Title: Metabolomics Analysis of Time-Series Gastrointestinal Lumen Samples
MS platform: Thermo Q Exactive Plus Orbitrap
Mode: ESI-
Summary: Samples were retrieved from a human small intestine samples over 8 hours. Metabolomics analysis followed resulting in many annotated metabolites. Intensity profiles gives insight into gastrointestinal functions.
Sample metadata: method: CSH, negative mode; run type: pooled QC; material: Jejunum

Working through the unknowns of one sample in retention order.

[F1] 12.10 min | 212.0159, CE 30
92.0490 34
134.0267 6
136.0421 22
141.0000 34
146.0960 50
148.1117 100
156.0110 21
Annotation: Not annotated. The spectrum may be mixed.

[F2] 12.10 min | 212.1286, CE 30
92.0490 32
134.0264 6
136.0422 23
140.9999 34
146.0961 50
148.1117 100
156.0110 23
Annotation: Precursor loses CH2O2 + H2O to 148.1117. The spectrum may be mixed.

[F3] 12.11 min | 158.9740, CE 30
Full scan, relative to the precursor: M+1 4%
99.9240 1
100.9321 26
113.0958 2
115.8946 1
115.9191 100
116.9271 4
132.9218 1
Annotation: Reads as inorganic or metal-containing ion.

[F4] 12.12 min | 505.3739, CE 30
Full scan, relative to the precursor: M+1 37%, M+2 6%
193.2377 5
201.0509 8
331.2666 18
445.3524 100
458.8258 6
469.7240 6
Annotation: Ion formula probably C27H53O8-.
Annotated peaks: 445.3524 C25H49O6- (C2H4O2 lost)

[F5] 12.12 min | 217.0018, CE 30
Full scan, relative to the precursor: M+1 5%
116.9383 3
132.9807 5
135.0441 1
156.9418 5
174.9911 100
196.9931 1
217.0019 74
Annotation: Candidate ion formulas, none certain: C6H6N2O5P-, score 0.14. Precursor loses C2H2O to 174.9911.

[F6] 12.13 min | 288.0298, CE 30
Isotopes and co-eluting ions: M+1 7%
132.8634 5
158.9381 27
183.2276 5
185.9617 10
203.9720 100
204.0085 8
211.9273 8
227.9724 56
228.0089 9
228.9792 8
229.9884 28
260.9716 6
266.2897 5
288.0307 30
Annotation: Reads as inorganic or metal-containing ion.

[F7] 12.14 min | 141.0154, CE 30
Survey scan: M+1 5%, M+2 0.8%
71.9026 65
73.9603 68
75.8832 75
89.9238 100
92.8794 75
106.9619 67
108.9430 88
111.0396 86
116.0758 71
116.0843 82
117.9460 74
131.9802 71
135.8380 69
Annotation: Reads as inorganic or metal-containing ion.

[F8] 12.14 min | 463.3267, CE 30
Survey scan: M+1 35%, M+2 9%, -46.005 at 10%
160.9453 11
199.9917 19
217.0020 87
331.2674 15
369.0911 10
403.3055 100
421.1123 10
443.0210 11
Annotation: Ion formula probably C24H47O8-. A better scan would help confirm this. Some main peaks are unassigned, so the spectrum may be mixed.

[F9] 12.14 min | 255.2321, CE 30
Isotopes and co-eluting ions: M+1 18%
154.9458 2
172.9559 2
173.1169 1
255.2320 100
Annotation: Ion formula probably C16H31O2-.

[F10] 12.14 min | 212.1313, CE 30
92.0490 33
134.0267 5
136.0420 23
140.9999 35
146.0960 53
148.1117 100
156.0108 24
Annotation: Unknown. The spectrum may be mixed.

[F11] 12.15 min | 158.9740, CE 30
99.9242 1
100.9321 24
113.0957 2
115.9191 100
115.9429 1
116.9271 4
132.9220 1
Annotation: Reads as inorganic or metal-containing ion.

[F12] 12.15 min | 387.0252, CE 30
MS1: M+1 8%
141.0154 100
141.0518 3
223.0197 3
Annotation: Probably not a sample metabolite as such: salt cluster ion, C10H15O10Na4-.

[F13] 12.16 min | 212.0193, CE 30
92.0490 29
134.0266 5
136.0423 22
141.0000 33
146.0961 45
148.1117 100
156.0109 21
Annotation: Unknown. The spectrum may be mixed.

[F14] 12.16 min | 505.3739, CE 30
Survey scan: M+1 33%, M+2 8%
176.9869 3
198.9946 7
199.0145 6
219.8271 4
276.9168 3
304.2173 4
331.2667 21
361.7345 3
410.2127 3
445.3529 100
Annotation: Ion formula probably C27H53O8-. A better scan would help confirm this.
Annotated peaks: 445.3529 C25H49O6- (C2H4O2 lost)

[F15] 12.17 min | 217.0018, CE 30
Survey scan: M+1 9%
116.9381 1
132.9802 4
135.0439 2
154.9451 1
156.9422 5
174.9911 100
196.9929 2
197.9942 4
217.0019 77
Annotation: Candidate ion formulas, none certain: C7H6ClN2O4-, score 0.18. Precursor loses C2H2O to 174.9911.

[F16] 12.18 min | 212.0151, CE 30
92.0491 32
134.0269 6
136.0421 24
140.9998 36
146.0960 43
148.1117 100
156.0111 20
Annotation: Unknown. The spectrum may be mixed.

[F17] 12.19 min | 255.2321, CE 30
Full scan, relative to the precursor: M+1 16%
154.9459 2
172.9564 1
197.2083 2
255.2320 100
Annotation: Ion formula probably C16H31O2-.

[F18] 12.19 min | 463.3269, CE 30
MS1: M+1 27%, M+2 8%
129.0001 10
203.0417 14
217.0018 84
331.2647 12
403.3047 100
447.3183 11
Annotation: Ion formula probably C24H47O8-. A better scan would help confirm this. Some main peaks are unassigned, so the spectrum may be mixed.

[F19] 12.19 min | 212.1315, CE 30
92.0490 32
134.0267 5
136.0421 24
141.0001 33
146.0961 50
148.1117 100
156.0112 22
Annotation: Not annotated. The spectrum may be mixed.

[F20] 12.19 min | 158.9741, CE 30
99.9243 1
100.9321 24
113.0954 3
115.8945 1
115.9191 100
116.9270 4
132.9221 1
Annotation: Reads as inorganic or metal-containing ion.

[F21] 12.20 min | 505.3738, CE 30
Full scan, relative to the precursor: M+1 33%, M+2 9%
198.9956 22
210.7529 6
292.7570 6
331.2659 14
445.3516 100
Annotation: Ion formula probably C27H53O8-. A better scan would help confirm this.
Annotated peaks: 445.3516 C25H49O6- (C2H4O2 lost)

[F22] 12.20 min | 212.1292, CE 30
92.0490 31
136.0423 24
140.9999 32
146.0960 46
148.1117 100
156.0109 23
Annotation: Unassigned. The spectrum may be mixed.

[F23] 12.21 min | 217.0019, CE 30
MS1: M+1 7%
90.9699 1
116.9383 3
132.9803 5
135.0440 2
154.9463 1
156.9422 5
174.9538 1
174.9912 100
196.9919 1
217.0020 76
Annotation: Candidate ion formulas, none certain: C6H6N2O5P-, score 0.36; C4H11O6P2-, score 0.08. Precursor loses C2H2O to 174.9912.

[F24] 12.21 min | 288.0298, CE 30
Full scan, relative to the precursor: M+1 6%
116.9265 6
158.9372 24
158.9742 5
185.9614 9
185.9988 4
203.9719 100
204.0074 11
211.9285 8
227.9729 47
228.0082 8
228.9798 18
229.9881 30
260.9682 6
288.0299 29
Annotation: Reads as inorganic or metal-containing ion.

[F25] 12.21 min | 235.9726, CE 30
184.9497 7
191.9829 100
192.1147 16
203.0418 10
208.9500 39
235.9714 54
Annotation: Reads as inorganic or metal-containing ion.

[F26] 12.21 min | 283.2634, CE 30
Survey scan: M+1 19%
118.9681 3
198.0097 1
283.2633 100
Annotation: Composition C18H35O2-; not identified further. A better scan would help confirm this.

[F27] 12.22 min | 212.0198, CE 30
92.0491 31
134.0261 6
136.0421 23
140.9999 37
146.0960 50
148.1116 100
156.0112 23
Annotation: No annotation. The spectrum may be mixed.

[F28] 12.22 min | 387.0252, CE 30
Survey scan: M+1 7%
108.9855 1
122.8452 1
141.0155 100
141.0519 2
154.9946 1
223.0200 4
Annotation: Probably not a sample metabolite as such: salt cluster ion, C10H15O10Na4-.

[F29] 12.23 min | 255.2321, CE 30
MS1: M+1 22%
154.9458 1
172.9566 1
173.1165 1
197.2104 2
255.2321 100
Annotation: Ion formula probably C16H31O2-.
